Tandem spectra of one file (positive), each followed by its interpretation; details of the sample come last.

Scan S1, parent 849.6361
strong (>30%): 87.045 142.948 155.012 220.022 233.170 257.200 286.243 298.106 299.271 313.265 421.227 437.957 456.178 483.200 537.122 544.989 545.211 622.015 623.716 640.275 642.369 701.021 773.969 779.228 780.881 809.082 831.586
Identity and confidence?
Tentative composition C42H90NO15+. What was isolated is the M+1 isotope of that ion. Elutes at 364 s.

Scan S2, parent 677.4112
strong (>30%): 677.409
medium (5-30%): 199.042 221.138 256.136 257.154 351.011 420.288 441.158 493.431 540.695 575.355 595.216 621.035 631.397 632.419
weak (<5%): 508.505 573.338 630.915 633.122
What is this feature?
Tentative composition C34H61O13+. A better scan would help confirm this. Elutes at 371 s.

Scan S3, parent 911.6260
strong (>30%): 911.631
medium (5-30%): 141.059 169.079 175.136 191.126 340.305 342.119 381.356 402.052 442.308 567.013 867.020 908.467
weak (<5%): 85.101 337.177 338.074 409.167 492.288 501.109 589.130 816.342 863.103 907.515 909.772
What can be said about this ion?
The ion is C45H92NaO16+. Another ion of the same compound would help confirm this. Elutes at 379 s.

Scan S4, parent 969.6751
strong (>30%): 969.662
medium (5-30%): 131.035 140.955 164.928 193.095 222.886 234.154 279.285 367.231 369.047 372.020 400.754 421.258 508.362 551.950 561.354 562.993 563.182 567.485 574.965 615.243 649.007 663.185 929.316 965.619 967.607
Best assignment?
Tentative composition C48H98NaO17+. Another ion of the same compound would help confirm this. Elutes at 393 s.

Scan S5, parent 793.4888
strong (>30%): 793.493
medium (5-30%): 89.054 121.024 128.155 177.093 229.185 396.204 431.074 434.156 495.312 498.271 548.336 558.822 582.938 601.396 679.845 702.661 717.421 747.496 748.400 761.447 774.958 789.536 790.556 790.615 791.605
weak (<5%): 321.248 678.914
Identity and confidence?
Tentative composition C38H74NaO15+. Another ion of the same compound would help confirm this. Elutes at 400 s.

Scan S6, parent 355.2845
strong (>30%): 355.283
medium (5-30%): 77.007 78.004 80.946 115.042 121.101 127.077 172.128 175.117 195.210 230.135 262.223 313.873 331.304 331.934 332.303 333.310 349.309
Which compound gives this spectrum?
Tentative composition C21H39O4+. A better scan would help confirm this. Elutes at 400 s.

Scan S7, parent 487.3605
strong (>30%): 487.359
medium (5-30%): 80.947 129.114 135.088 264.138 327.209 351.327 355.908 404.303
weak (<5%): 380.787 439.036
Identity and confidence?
Tentative composition C25H52NaO7+. Another ion of the same compound would help confirm this. Elutes at 403 s.

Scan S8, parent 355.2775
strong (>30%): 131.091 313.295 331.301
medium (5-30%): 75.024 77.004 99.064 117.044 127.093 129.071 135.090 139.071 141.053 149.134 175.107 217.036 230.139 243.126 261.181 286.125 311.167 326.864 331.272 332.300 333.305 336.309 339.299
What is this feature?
Fragments with one fitting formula: 129.071 C10H9+, 117.044 C7H5N2+. Elutes at 405 s.

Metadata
MS platform: maXis
Study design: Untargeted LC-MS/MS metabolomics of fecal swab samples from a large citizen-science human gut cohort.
Run type: blank
Data set: AmericanGut3K dataset
Keywords: Fecal
